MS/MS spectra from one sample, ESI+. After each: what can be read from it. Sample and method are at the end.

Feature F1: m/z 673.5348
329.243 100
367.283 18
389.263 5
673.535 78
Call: Tentative formulas, best first: C37H73N2O8+ (score 0.17, explains 95%). Observed at 194 s.

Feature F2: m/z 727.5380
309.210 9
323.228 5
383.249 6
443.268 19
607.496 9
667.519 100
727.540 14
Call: Mass differences fit C2H4O2 to 667.519. Tentative formulas, best first: C40H76N2O7P+ (score 0.10, explains 100%). Observed at 197 s.

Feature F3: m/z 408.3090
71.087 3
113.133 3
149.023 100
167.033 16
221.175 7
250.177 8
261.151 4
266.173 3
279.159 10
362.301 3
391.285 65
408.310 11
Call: Ion C24H42NO4+, likely [M+NH4]+ of C24H38O4; structure open. Likely class: Benzene and substituted derivatives. Estimated probability 0.87. Observed at 202 s.
Fragment ions: 408.310 C24H42NO4+ (precursor); 391.285 C24H39O4+ (loss of NH3); 279.159 C16H23O4+; 221.175 C11H25O4+; 167.033 C8H7O4+; 149.023 C8H5O3+
Candidates for C24H38O4 [M+NH4]+, with the chance of each: Bis(2-ethylhexyl) terephthalate, CCCCC(CC)COC(=O)c1ccc(C(=O)OCC(CC)CCCC)cc1 0.30; bis(2-ethylhexyl) benzene-1,3-dicarboxylate, CCCCC(CC)COC(=O)c1cccc(C(=O)OCC(CC)CCCC)c1 0.09; dioctyl benzene-1,4-dicarboxylate, CCCCCCCCOC(=O)c1ccc(C(=O)OCCCCCCCC)cc1 0.06; bis(6-methylheptyl) benzene-1,3-dicarboxylate, CC(C)CCCCCOC(=O)c1cccc(C(=O)OCCCCCC(C)C)c1 0.04; dioctyl benzene-1,3-dicarboxylate, CCCCCCCCOC(=O)c1cccc(C(=O)OCCCCCCCC)c1 0.04; other 0.47

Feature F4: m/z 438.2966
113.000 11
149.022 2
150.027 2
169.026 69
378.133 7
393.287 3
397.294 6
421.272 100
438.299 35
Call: Mass differences fit NH3 to 421.272. Tentative formulas, best first: C21H45NO6P+ (score 0.40, explains 68%). Observed at 203 s.

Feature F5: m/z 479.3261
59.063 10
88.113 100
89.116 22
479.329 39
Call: Small ions: 88.113 C5H14N+. Tentative formulas, best first: C30H43N2O3+ (score 0.09, explains 47%). Observed at 203 s.

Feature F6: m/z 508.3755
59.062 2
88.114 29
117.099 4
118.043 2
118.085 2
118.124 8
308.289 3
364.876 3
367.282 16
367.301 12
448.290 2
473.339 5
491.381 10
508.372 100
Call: Mass differences fit H2O + NH3 to 473.339. Small ions: 118.124 C6H16NO+. Observed at 203 s.

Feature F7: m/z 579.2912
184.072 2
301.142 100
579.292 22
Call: The ion is C32H44NaO8+. A better scan would help confirm this. Estimated probability 0.94. Observed at 204 s.

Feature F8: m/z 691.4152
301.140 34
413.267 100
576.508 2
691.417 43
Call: Tentative composition C40H60NaO8+. Estimated probability 0.54. Observed at 204 s.
Fragment ions: 691.417 C40H60NaO8+ (precursor); 301.140 C16H22NaO4+

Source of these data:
Organism or sample type: Mus musculus
Sample: time: 24 weeks of age; treatment: control diet; strain: C57BL/6; material: sciatic nerve
Dataset: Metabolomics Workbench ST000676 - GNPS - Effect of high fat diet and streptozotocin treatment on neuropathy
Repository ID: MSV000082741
